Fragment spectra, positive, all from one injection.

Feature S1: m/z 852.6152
  71.048 4
  85.067 8
  99.085 3
  113.103 5
  127.121 4
  141.137 3
  155.155 3
  183.189 3
  184.053 19
  253.273 4
  407.285 2
  425.296 4
  428.311 7
  665.588 3
  667.604 100 C45H79O3+
  668.606 57
  669.614 14
  850.674 3
Assignment: Tentative composition C48H87NO9P+. Observed at 8.3 min.

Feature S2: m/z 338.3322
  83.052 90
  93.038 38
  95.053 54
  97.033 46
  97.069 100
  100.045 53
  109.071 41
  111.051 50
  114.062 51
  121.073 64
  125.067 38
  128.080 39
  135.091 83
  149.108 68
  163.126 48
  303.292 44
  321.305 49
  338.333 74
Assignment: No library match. Formula: undetermined. Neutral losses: NH3 to 321.305. Observed at 8.7 min.

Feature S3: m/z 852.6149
  71.049 4
  85.067 8
  99.086 3
  113.103 4
  127.120 2
  141.137 3
  154.987 3
  155.156 3
  169.174 2
  184.052 16
  253.273 3
  309.301 2
  425.298 4
  428.310 7
  429.313 5 C24H46O4P+
  667.603 100 C45H79O3+
  668.607 52
  669.614 12
Assignment: Tentative composition C48H87NO9P+. Observed at 8.9 min.

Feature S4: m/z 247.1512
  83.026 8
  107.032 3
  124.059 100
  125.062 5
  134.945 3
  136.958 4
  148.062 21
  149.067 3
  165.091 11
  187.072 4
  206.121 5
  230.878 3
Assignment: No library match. Formula: undetermined. Observed at 9.5 min.

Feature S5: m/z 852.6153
  71.049 4
  85.067 13
  99.085 5
  113.104 3
  127.121 6
  183.191 4
  184.051 18
  253.271 3
  309.306 4
  323.264 3
  425.298 4
  428.310 7
  429.313 3
  667.604 100 C45H79O3+
  668.606 62
  669.613 17
  849.716 3
  850.704 3
Assignment: Tentative composition C48H87NO9P+. Observed at 9.5 min.

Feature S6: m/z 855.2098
  299.052 2 C14H12NaO6+
  301.044 2
  355.061 7
  356.063 5
  357.058 6 C16H14NaO8+
  359.019 4
  360.022 3
  361.022 2 C7H14NaO15+
  371.088 2 C21H16NaO5+
  372.093 2
  373.091 2 C19H17O8+
  431.080 2 C15H20NaO13+
  667.604 9
  668.607 5
  851.705 3
  852.720 2
  853.590 2
  855.210 100 precursor
Assignment: Tentative composition C42H40NaO18+. This scan alone may not settle the call. Observed at 10.2 min.

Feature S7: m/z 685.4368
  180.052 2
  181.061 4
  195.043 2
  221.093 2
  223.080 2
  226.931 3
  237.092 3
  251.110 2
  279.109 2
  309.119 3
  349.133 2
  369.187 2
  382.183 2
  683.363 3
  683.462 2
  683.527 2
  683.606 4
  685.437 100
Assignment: Tentative composition C42H63NaO4P+. This ion alone may not settle the call. Observed at 10.9 min.

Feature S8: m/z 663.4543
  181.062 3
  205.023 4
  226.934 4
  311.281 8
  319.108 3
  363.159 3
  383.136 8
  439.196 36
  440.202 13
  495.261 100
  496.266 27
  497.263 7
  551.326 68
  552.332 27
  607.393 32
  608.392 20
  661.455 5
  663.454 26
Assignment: The ion is C42H64O4P+. This scan alone may not settle the call. Observed at 11.1 min.

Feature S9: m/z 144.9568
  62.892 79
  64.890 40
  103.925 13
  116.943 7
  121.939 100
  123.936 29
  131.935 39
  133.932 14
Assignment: Likely inorganic or metal-containing ion. Observed at 11.7 min.

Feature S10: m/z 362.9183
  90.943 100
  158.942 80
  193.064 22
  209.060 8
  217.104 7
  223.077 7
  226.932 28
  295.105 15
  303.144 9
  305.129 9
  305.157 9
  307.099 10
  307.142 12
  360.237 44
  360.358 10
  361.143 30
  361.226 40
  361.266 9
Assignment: Likely inorganic or metal-containing ion. Observed at 12.0 min.

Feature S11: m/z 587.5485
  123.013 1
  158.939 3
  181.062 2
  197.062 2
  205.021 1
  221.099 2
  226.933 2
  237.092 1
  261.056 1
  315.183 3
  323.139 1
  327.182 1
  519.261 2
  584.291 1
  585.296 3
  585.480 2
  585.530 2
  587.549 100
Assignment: Likely inorganic or metal-containing ion. This scan alone may not settle the call. Observed at 12.1 min.

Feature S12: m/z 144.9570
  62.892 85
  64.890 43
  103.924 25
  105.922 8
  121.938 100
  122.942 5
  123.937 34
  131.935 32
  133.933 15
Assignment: Likely inorganic or metal-containing ion. Observed at 12.2 min.

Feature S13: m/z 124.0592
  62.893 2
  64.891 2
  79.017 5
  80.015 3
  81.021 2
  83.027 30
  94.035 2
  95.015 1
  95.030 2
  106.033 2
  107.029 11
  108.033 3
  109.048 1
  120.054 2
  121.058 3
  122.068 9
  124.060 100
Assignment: Tentative composition C2H7N5Na+. The call may need more than this one scan. Observed at 12.2 min.

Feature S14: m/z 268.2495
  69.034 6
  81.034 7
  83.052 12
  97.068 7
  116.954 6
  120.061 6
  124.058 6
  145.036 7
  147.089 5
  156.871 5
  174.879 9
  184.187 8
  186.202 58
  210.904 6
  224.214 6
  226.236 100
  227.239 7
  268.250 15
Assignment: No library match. Formula: undetermined. Observed at 12.3 min.

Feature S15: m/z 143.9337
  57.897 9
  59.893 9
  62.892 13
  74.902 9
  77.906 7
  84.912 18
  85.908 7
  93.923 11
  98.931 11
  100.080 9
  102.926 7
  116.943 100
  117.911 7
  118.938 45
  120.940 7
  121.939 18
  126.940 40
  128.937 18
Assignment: Likely inorganic or metal-containing ion. Observed at 12.3 min.

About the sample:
Instrument: maXis
Method: C18 reverse phase, ESI positive, maXis
Run type: standard
Material: cembrane diterpene reference compounds
Extract: dichloromethane-methanol (1:1)
Title: Sarcophyton coral samples from Palau
